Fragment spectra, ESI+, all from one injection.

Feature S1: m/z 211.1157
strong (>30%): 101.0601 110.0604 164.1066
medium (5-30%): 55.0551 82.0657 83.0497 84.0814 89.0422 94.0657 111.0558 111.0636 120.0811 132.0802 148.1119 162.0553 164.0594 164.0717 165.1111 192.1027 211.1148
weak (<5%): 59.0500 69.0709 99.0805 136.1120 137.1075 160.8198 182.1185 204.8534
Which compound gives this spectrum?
Ion formula probably C11H16NO3+. What was isolated is the M+1 isotope of that ion. RT 1.6 min.

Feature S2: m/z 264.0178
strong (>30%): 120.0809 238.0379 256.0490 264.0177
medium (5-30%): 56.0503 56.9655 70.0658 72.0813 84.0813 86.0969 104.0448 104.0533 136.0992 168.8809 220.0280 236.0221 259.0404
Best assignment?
Losses from the precursor: CO2 to 220.0280. Small ions: 70.0658 C4H8N+. Commonly read as 70.0658 (proline immonium), though other structures fit. Formula: undetermined. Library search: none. RT 1.5 min.

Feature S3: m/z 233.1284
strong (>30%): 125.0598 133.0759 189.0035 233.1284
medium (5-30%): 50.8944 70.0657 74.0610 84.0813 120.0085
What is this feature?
Ion formula probably C13H17N2O2+. RT 1.4 min.
Annotated peaks: 233.1284 C13H17N2O2+ (precursor) | 133.0759 C8H9N2+ | 125.0598 C7H9O2+ | 84.0813 C5H10N+ | 74.0610 C3H8NO+ | 70.0657 C4H8N+

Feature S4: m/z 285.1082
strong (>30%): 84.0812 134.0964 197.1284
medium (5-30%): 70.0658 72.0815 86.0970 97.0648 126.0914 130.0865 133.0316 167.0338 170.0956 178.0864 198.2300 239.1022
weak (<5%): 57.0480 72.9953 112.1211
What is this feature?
Formula candidates: C12H17N2O6+ 0.90. Top candidate: [M+H]+ of C12H16N2O6. If C12H17N2O6+: assigned ions: 239.1022 C11H15N2O4+, 197.1284 C10H17N2O2+, 178.0864 C10H12NO2+, 167.0338 C8H7O4+, 134.0964 C9H12N+, 130.0865 C6H12NO2+, 126.0914 C7H12NO+, 97.0648 C6H9O+, 86.0970 C5H12N+, 84.0812 C5H10N+, 72.0815 C4H10N+, 70.0658 C4H8N+. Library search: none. RT 1.7 min.

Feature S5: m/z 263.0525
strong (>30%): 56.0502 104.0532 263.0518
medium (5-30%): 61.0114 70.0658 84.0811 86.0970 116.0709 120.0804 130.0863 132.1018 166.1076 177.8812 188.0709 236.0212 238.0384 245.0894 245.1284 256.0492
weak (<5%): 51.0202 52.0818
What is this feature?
Small ions: 130.0863 C6H12NO2+, 116.0709 C5H10NO2+, 86.0970 C5H12N+, 84.0811 C5H10N+. Commonly read as 86.0970 (leucine or isoleucine immonium), though other structures fit. Formula: undetermined. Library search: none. RT 1.6 min.

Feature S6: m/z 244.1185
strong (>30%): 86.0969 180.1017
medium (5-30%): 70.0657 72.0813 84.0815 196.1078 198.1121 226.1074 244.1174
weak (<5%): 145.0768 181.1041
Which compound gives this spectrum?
Likely formula C11H17NO5 ([M+H]+, ion C11H18NO5+). RT 1.6 min.
Annotated peaks: 244.1174 C11H18NO5+ (precursor) | 226.1074 C11H16NO4+ (H2O lost) | 180.1017 C10H14NO2+ (CH2O2 + H2O lost) | 86.0969 C5H12N+ | 84.0815 C5H10N+ | 72.0813 C4H10N+ | 70.0657 C4H8N+

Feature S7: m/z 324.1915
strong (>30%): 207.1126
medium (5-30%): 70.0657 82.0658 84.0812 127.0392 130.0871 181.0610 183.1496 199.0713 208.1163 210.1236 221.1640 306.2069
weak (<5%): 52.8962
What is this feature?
Formula candidates: C16H26N3O4+ 0.87. Top candidate: [M+H]+ of C16H25N3O4. If C16H26N3O4+: main product ions: 210.1236 C10H16N3O2+, 207.1126 C11H15N2O2+, 199.0713 C8H11N2O4+, 183.1496 C10H19N2O+, 181.0610 C8H9N2O3+, 130.0871 C6H12NO2+, 127.0392 C6H7O3+, 84.0812 C5H10N+, 82.0658 C5H8N+, 70.0657 C4H8N+. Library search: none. RT 1.5 min.

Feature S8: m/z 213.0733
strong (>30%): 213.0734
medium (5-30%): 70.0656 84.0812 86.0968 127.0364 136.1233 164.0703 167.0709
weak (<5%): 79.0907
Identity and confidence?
Small ions: 70.0656 C4H8N+. Commonly read as 70.0656 (proline immonium), though other structures fit. Formula: undetermined. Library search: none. RT 1.7 min.

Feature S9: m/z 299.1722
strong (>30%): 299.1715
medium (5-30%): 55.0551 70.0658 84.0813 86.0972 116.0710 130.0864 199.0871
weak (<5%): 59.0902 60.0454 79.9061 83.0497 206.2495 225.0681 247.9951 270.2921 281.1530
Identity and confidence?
Small ions: 130.0864 C6H12NO2+, 116.0710 C5H10NO2+, 86.0972 C5H12N+, 84.0813 C5H10N+, 83.0497 C5H7O+, 70.0658 C4H8N+. Commonly read as 86.0972 (leucine or isoleucine immonium), 84.0813 (lysine or pipecolate immonium), 70.0658 (proline immonium), though other structures fit. Formula: undetermined. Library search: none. RT 1.7 min.

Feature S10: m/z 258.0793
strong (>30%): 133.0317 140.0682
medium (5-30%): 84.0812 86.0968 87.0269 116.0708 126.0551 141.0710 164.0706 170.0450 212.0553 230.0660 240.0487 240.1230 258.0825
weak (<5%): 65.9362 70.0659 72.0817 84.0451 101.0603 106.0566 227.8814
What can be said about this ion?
Small ions: 126.0551 C6H8NO2+, 116.0708 C5H10NO2+, 86.0968 C5H12N+, 84.0812 C5H10N+. Commonly read as 84.0812 (lysine or pipecolate immonium), though other structures fit. Formula: undetermined. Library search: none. RT 1.7 min.

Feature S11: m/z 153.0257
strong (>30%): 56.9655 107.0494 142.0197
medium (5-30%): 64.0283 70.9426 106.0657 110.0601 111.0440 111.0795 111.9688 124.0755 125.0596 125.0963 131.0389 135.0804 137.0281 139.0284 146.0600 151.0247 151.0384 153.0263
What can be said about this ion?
Small ions: 107.0494 C7H7O+. Formula: undetermined. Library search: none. RT 1.5 min.

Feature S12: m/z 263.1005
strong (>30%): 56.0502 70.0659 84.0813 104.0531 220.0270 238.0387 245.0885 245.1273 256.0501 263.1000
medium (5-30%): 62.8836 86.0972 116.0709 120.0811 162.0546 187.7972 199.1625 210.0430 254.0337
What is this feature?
Small ions: 120.0811 C8H10N+, 116.0709 C5H10NO2+, 86.0972 C5H12N+, 84.0813 C5H10N+, 70.0659 C4H8N+, 56.0502 C3H6N+. Commonly read as 120.0811 (phenylalanine immonium), 86.0972 (leucine or isoleucine immonium), 84.0813 (lysine or pipecolate immonium), though other structures fit. Formula: undetermined. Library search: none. RT 1.6 min.

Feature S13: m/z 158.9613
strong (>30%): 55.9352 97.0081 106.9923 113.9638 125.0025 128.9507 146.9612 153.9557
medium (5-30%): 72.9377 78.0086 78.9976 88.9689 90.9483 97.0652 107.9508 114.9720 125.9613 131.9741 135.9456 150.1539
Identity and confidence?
Reads as inorganic or metal-containing ion. RT 1.7 min.

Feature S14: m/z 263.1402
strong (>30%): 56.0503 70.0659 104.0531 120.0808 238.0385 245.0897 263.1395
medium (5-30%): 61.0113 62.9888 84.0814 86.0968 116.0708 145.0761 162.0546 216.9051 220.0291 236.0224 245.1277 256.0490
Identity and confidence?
Small ions: 145.0761 C9H9N2+, 120.0808 C8H10N+, 116.0708 C5H10NO2+, 86.0968 C5H12N+, 84.0814 C5H10N+, 70.0659 C4H8N+. Commonly read as 120.0808 (phenylalanine immonium), 86.0968 (leucine or isoleucine immonium), 84.0814 (lysine or pipecolate immonium), though other structures fit. Formula: undetermined. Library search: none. RT 1.6 min.

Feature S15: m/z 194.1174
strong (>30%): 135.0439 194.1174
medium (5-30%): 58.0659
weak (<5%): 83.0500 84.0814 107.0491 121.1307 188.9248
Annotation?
Tentatively (4-carboxyphenyl)methyl-trimethylazanium, C[N+](C)(C)Cc1ccc(C(=O)O)cc1 (C11H16NO2, [M]+). RT 1.6 min.
Chance of each structure for C11H16NO2 [M]+: (4-carboxyphenyl)methyl-trimethylazanium, C[N+](C)(C)Cc1ccc(C(=O)O)cc1, p=0.57 | (3-carboxyphenyl)methyl-trimethylazanium, C[N+](C)(C)Cc1cccc(C(=O)O)c1, p=0.06 | none of these, p=0.37
Annotated peaks: 194.1174 C11H16NO2+ (precursor) | 135.0439 C8H7O2+ (C3H9N lost) | 107.0491 C7H7O+ (C4H9NO lost) | 84.0814 C5H10N+ | 58.0659 C3H8N+

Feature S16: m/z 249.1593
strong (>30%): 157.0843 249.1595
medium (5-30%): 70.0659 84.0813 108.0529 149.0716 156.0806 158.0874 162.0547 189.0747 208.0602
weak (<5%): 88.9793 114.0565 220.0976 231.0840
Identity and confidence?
Ion formula probably C14H21N2O2+. Another ion of the same compound would help confirm this. RT 1.4 min.

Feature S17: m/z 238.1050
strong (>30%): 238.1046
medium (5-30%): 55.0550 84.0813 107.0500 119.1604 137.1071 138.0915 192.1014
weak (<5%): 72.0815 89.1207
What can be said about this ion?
Likely formula C10H17NO4 ([M+Na]+, ion C10H17NNaO4+). Another ion of the same compound would help confirm this. RT 1.6 min.
Annotated peaks: 238.1046 C10H17NNaO4+ (precursor) | 138.0915 C8H12NO+ | 107.0500 C7H7O+ | 84.0813 C5H10N+ | 72.0815 C4H10N+ | 55.0550 C4H7+

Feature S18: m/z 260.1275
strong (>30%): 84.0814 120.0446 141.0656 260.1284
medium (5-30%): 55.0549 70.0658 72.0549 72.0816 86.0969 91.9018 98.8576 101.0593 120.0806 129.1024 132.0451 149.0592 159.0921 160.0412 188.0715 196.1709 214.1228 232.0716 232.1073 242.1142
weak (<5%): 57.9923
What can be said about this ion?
Losses from the precursor: CH2O2 to 214.1228. Small ions: 129.1024 C6H13N2O+, 120.0806 C8H10N+, 86.0969 C5H12N+, 84.0814 C5H10N+, 70.0658 C4H8N+, 55.0549 C4H7+. Commonly read as 86.0969 (leucine or isoleucine immonium), 84.0814 (lysine or pipecolate immonium), though other structures fit. Formula: undetermined. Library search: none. RT 1.5 min.

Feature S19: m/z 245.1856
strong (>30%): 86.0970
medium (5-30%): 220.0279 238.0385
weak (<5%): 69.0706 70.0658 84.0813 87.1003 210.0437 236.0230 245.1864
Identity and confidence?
Tentatively H-Leu-Ile-OH, CCC(C)C(NC(=O)C(N)CC(C)C)C(=O)O or a related isomer (C12H24N2O3, [M+H]+). This scan alone may not settle the call. RT 1.5 min.
Annotated peaks: 245.1864 C12H25N2O3+ (precursor) | 86.0970 C5H12N+ | 69.0706 C5H9+

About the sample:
Organism: Rattus norvegicus
MS platform: Q Exactive
Study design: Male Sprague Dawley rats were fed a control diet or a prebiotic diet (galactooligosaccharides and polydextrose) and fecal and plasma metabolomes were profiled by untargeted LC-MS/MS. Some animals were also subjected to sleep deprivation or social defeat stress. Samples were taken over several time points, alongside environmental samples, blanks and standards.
Material: feces
Latitude and longitude as deposited: 42.06 N, 87.67 W
Time: time point 1
Extract: methanol-water methanol-water (1:1)
Treatment: prebiotic diet (GOS and polydextrose)
Method: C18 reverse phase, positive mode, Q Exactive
Strain: Sprague Dawley
Title: ONR Primary - Stool and Plasma
